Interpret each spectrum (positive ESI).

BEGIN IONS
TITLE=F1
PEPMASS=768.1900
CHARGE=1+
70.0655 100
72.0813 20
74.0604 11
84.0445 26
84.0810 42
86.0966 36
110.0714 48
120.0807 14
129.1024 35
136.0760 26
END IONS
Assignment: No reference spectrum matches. No formula scored well. Fragments with one fitting formula: 136.0760 C8H10NO+, 129.1024 C6H13N2O+, 120.0807 C8H10N+, 110.0714 C5H8N3+, 86.0966 C5H12N+, 84.0810 C5H10N+, 84.0445 C4H6NO+, 74.0604 C3H8NO+, 72.0813 C4H10N+, 70.0655 C4H8N+. Commonly read as 136.0760 (tyrosine immonium), 110.0714 (histidine immonium), 86.0966 (leucine or isoleucine immonium), though other structures fit. RT 3.4 min.

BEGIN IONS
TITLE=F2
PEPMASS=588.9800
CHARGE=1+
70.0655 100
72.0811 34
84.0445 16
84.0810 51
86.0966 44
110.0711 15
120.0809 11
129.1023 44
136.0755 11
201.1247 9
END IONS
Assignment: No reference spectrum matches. No formula scored well. Fragments with one fitting formula: 136.0755 C8H10NO+, 129.1023 C6H13N2O+, 120.0809 C8H10N+, 110.0711 C5H8N3+, 86.0966 C5H12N+, 84.0810 C5H10N+, 84.0445 C4H6NO+, 72.0811 C4H10N+, 70.0655 C4H8N+. Commonly read as 86.0966 (leucine or isoleucine immonium), 84.0810 (lysine or pipecolate immonium), 84.0445 (glutamate or glutamine fragment), though other structures fit. RT 3.5 min.

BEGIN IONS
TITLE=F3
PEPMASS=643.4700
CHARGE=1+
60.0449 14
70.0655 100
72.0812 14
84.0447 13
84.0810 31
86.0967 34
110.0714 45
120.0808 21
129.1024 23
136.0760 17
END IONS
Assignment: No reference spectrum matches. No formula scored well. Fragments with one fitting formula: 136.0760 C8H10NO+, 129.1024 C6H13N2O+, 120.0808 C8H10N+, 110.0714 C5H8N3+, 86.0967 C5H12N+, 84.0810 C5H10N+, 84.0447 C4H6NO+, 72.0812 C4H10N+, 70.0655 C4H8N+, 60.0449 C2H6NO+. Commonly read as 136.0760 (tyrosine immonium), 120.0808 (phenylalanine immonium), 110.0714 (histidine immonium), though other structures fit. RT 3.3 min.

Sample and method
Species: Mus musculus
Instrument: Q Exactive
Study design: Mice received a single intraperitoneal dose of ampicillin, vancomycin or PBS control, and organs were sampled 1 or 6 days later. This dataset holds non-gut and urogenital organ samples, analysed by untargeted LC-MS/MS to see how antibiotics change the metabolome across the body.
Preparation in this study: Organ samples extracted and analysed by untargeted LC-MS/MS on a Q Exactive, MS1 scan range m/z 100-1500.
This injection: sex: female; material: brain
Title: ABX 3D Mouse Plates 22-28
